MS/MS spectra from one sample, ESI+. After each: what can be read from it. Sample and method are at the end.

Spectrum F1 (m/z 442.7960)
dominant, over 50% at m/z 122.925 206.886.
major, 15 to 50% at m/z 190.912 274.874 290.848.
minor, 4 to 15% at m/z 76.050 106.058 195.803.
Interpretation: Reads as inorganic or metal-containing ion. Estimated probability 0.80. RT 1.2 min.

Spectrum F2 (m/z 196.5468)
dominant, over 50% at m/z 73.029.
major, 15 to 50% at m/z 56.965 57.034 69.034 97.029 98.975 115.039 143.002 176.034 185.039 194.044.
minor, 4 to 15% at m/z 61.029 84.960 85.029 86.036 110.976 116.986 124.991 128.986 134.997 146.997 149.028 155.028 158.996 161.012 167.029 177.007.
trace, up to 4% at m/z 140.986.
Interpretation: Unassigned. RT 1.3 min.

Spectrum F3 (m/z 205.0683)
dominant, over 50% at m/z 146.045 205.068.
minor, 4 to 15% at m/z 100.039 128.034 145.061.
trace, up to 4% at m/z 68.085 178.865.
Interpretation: Composition C6H14NaO6+; not identified further. Another ion of the same compound would help confirm this. RT 1.4 min.

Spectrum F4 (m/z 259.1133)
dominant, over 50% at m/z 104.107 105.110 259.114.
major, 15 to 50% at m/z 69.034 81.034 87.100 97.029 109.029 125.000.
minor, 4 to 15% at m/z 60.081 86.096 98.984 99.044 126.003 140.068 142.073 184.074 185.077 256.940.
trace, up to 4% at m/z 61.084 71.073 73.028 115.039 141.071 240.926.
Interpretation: Composition C8H21NO6P+; not identified further. Likely class: Glycerophospholipids. The selected precursor is its M+1 isotope peak. Estimated probability 0.96. RT 1.4 min.

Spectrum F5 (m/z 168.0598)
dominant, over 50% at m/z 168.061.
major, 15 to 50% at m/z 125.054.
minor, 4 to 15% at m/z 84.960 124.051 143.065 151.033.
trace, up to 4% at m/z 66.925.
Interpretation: Composition C6H7N4O2+; not identified further. The selected precursor is its M+1 isotope peak. RT 4.5 min.

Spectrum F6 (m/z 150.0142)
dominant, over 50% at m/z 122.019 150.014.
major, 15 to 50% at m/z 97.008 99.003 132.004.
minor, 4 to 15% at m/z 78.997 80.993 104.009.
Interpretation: Precursor loses H2O to 132.004, CO to 122.019. RT 4.6 min.

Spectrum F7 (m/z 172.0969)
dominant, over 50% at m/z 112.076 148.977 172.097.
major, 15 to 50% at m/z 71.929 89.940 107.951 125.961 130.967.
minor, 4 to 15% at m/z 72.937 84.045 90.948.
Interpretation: Ion formula probably C8H14NO3+. The call may need more than this one scan. Much of the strong signal is not assigned to this ion. RT 5.6 min.

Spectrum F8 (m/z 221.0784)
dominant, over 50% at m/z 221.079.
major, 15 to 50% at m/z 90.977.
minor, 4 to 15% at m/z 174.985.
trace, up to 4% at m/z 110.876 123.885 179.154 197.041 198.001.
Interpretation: Ion formula probably C10H14NaO4+. The call may need more than this one scan. RT 8.3 min.

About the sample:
Organism: Camellia sinensis
Instrument: Thermo Q-Exactive Focus
Run details: material: dark tea leaves; treatment: Pu-erh tea; factory: Yunnan Menghai Tea Factory; time: 4 years storage
Dataset: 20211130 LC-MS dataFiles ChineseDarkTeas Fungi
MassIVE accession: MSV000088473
